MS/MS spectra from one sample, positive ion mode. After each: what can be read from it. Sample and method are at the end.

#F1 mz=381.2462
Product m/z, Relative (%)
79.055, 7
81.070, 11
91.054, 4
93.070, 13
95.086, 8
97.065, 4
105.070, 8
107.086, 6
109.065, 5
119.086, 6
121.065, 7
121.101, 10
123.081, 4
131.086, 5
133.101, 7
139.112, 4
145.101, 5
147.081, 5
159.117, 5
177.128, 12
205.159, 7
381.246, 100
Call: Candidate ion formulas, none certain: C22H37O3S+ 0.54. Under C22H37O3S+: peaks explained: 177.128 C12H17O+, 121.101 C9H13+, 93.070 C7H9+, 81.070 C6H9+. RT 8.1 min.

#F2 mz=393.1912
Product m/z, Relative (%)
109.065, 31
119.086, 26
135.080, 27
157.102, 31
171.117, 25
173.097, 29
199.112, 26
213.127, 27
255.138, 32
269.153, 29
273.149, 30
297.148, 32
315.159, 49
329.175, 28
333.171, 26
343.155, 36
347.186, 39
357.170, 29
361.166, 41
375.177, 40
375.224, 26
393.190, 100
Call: Mass differences fit CH4O to 361.166, 2 H2O to 357.170, CH2O2 to 347.186, CH2O2 + H2O to 329.175. Peaks explained: 361.166 C20H25O6+, 347.186 C20H27O5+, 315.159 C19H23O4+. C21H29O7+; most likely C21H28O7 as [M+H]+. No structure assigned. RT 8.2 min.

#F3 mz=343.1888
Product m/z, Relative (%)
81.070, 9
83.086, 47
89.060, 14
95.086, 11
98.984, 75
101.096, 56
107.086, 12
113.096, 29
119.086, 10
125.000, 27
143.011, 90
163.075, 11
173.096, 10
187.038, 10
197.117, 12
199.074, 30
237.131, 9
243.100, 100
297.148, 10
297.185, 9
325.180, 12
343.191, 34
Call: Mass differences fit C2H6O to 297.148. Tentatively bis(2-butoxyethyl) 2-hydroxyethyl phosphate, CCCCOCCOP(=O)(OCCO)OCCOCCCC (C14H31O7P, [M+H]+). Class: Organic phosphoric acids and derivatives. RT 8.2 min.
Structure candidates for C14H31O7P [M+H]+, most likely first: bis(2-butoxyethyl) 2-hydroxyethyl phosphate, CCCCOCCOP(=O)(OCCO)OCCOCCCC (0.59); CCCCOCCOCCOP(=O)(O)OCCOCCCC (in silico) (0.05); not listed (0.36)

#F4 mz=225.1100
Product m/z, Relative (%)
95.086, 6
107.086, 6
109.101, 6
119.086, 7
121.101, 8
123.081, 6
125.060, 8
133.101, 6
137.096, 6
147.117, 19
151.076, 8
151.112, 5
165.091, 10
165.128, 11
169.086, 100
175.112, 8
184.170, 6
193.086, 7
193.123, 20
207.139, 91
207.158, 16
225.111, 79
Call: Peaks explained: 169.086 C9H13O3+, 165.091 C10H13O2+. Tentative composition C10H18NaO4+. RT 8.2 min.

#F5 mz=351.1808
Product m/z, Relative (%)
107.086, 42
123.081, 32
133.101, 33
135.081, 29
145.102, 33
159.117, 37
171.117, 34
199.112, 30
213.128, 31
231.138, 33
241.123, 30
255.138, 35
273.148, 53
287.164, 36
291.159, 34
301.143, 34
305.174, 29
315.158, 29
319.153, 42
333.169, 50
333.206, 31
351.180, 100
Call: Mass differences fit CH2O2 + H2O to 287.164, C6H12O6 to 171.117. C19H27O6+; most likely C19H26O6 as [M+H]+. No structure assigned. RT 8.3 min.

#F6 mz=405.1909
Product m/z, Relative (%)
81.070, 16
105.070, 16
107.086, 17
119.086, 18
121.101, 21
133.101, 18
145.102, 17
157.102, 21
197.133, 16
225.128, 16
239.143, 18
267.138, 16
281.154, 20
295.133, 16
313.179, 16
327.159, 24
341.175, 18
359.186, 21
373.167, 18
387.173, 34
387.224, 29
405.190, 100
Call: Mass differences fit CH2O2 to 359.186, CH2O2 + H2O to 341.175, C6H12O6 to 225.128. C22H29O7+; most likely C22H28O7 as [M+H]+. No structure assigned. RT 8.3 min.

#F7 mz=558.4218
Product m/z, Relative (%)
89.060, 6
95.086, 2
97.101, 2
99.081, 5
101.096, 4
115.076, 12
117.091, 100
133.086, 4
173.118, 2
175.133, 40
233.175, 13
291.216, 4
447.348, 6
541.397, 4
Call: Tentatively PPG (9), CC(O)COC(C)COC(C)COC(C)COC(C)COC(C)COC(C)COC(C)COC(C)CO (C27H56O10, [M+NH4]+). Class: Organooxygen compounds. RT 8.4 min.
Structure candidates for C27H56O10 [M+NH4]+, most likely first: PPG (9), CC(O)COC(C)COC(C)COC(C)COC(C)COC(C)COC(C)COC(C)COC(C)CO (0.67); not listed (0.33)

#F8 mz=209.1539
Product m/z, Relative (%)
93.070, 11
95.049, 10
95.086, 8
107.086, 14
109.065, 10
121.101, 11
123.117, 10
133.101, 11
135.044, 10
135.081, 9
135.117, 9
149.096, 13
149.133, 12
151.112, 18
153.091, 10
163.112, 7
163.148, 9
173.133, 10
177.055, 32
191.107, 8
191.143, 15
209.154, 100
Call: Mass differences fit H2O to 191.143, 2 H2O to 173.133, C4H8 to 153.091, C2H4O2 to 149.133. The ion is C13H21O2+. RT 8.4 min.
Structure candidates for C13H20O2 [M+H]+, most likely first: CC(=O)C=CC12OC1(C)CCCC2(C)C (0.11); 3,3,5-trimethyl-4-[(E)-3-oxobut-1-enyl]cyclohexan-1-one, CC(=O)C=CC1C(C)CC(=O)CC1(C)C (0.03); not listed (0.86)

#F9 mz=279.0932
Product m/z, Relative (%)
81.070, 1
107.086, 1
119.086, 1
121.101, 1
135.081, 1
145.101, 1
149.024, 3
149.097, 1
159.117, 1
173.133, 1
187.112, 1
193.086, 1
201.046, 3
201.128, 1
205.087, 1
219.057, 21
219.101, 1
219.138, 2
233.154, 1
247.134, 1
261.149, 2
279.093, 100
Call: Mass differences fit C6H6 to 201.046. The ion is C18H16OP+. This scan alone may not settle the call. RT 8.5 min.

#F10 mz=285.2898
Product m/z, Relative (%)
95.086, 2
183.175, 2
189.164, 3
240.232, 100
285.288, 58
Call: Mass differences fit C2H7N to 240.232. [M+H]+ of C17H36N2O; probably N-[3-(Dimethylamino)propyl]dodecanamide, CCCCCCCCCCCC(=O)NCCCN(C)C or a near isomer. Class: Fatty Acyls. RT 8.6 min.
Structure candidates for C17H36N2O [M+H]+, most likely first: N-[3-(Dimethylamino)propyl]dodecanamide, CCCCCCCCCCCC(=O)NCCCN(C)C (0.89); not listed (0.11)

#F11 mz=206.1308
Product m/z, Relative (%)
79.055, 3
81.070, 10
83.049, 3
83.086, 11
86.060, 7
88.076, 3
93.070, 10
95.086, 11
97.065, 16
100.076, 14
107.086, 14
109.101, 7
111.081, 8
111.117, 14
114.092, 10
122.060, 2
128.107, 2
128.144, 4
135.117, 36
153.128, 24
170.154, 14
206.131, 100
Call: Mass differences fit HCl to 170.154. Tentative composition C10H21ClNO+. RT 8.6 min.

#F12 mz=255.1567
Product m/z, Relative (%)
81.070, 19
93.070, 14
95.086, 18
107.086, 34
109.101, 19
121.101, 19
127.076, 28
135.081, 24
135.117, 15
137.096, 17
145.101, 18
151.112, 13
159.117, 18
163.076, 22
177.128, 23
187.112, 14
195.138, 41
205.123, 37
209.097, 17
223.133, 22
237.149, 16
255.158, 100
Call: C12H24NaO4+; most likely C12H24O4 as [M+Na]+. No structure assigned. This scan alone may not settle the call. RT 8.6 min.

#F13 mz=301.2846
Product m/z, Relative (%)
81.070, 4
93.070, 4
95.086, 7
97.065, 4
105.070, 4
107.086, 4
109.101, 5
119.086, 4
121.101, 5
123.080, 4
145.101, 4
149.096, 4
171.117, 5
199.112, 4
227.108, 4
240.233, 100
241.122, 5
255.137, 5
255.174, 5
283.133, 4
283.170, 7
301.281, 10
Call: C17H37N2O2+; most likely C17H36N2O2 as [M+H]+. No structure assigned. RT 8.7 min.
Structure candidates for C17H36N2O2 [M+H]+, most likely first: lauramidopropyl dimethylamine oxide, CCCCCCCCCCCC(=O)NCCC[N+](C)(C)[O-] (0.49); not listed (0.51)

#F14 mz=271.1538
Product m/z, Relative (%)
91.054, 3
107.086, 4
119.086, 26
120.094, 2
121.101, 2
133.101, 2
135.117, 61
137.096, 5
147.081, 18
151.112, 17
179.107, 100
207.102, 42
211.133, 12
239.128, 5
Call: Mass differences fit C2H4O2 to 211.133. C14H23O5+; most likely C14H22O5 as [M+H]+. No structure assigned. RT 8.8 min.

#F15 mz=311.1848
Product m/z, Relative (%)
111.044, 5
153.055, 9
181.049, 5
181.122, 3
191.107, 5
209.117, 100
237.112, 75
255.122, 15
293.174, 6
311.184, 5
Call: Mass differences fit C4H8 to 255.122. Assigned ions: 255.122 C13H19O5+, 237.112 C13H17O4+, 209.117 C12H17O3+. C17H27O5+; most likely C17H26O5 as [M+H]+. No structure assigned. RT 9.2 min.

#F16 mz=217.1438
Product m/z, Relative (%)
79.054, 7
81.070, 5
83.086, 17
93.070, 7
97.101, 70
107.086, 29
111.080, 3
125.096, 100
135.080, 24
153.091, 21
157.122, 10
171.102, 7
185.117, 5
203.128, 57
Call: Fragments: 203.128 C10H19O4+, 153.091 C9H13O2+, 135.080 C9H11O+, 125.096 C8H13O+, 107.086 C8H11+, 97.101 C7H13+. [M+H]+ of C11H20O4, probably Dimethyl azelate, COC(=O)CCCCCCCC(=O)OC. Class: Fatty Acyls. RT 9.2 min.
Structure candidates for C11H20O4 [M+H]+, most likely first: Dimethyl azelate, COC(=O)CCCCCCCC(=O)OC (0.71); 10-Methoxy-10-oxodecanoic acid, COC(=O)CCCCCCCCC(=O)O (0.04); not listed (0.25)

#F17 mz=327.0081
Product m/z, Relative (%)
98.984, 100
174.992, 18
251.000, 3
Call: Tentative composition C9H19Cl3O4P+. RT 9.4 min.
Structure candidates for C9H18Cl3O4P [M+H]+, most likely first: Tris(2-chloropropyl) phosphate, CC(Cl)COP(=O)(OCC(C)Cl)OCC(C)Cl (0.39); Tris(1-chloro-2-propyl)phosphate, CC(CCl)OP(=O)(OC(C)CCl)OC(C)CCl (0.17); bis(1-chloropropan-2-yl) 2-chloropropyl phosphate, CC(Cl)COP(=O)(OC(C)CCl)OC(C)CCl (0.06); 1-chloropropan-2-yl bis(2-chloropropyl) phosphate, CC(Cl)COP(=O)(OCC(C)Cl)OC(C)CCl (0.04); Tris(3-chloropropyl) phosphate, O=P(OCCCCl)(OCCCCl)OCCCCl (0.04); not listed (0.30)

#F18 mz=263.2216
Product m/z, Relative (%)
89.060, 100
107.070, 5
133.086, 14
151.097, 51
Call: Main product ions: 151.097 C6H15O4+, 107.070 C4H11O3+. [M+H]+ of C14H30O4, probably 2-[2-(2-octoxyethoxy)ethoxy]ethanol, CCCCCCCCOCCOCCOCCO. Class: Organooxygen compounds. RT 9.5 min.
Structure candidates for C14H30O4 [M+H]+, most likely first: 2-[2-(2-octoxyethoxy)ethoxy]ethanol, CCCCCCCCOCCOCCOCCO (0.77); 2-[2-[2-(2-ethylhexoxy)ethoxy]ethoxy]ethanol, CCCCC(CC)COCCOCCOCCO (0.03); not listed (0.20)

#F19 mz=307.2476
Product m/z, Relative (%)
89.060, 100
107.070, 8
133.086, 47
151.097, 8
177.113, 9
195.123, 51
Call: Peaks explained: 195.123 C8H19O5+, 177.113 C8H17O4+, 133.086 C6H13O3+, 89.060 C4H9O2+. [M+H]+ of C16H34O5, probably CCCCCCCCOCCOCCOCCOCCO. RT 9.5 min.
Structure candidates for C16H34O5 [M+H]+, most likely first: CCCCCCCCOCCOCCOCCOCCO (0.80); not listed (0.20)

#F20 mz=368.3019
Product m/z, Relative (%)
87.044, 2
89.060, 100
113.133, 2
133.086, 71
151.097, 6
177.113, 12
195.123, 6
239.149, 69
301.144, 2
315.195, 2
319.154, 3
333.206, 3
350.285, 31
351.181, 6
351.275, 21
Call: Mass differences fit NH3 to 351.275. Small ions: 151.097 C6H15O4+, 133.086 C6H13O3+, 89.060 C4H9O2+. Commonly read as 133.086 (polyethylene glycol unit), 89.060 (polyethylene glycol unit), though other structures fit. RT 9.5 min.

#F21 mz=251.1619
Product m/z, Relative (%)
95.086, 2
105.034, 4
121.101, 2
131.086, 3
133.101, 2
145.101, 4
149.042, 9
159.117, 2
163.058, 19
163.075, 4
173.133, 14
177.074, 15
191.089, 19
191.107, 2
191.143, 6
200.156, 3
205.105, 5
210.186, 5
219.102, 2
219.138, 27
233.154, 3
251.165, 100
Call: Tentative composition C15H23O3+. RT 9.6 min.

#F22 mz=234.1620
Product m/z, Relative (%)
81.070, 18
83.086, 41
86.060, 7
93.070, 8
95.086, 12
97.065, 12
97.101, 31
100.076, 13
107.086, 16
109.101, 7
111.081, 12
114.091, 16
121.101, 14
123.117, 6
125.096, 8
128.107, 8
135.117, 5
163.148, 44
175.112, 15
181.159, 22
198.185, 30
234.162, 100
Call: Mass differences fit HCl to 198.185. Tentative composition C12H25ClNO+. RT 9.8 min.

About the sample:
Source given for the study: environmental samples
Acquired on: Q-Exactive
Preparation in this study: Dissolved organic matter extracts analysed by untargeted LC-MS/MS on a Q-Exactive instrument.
This injection: method: Q-Exactive LC-MS/MS; material: seawater dissolved organic matter extract
Study: DOM Scripps Pier - 02162016
Tags: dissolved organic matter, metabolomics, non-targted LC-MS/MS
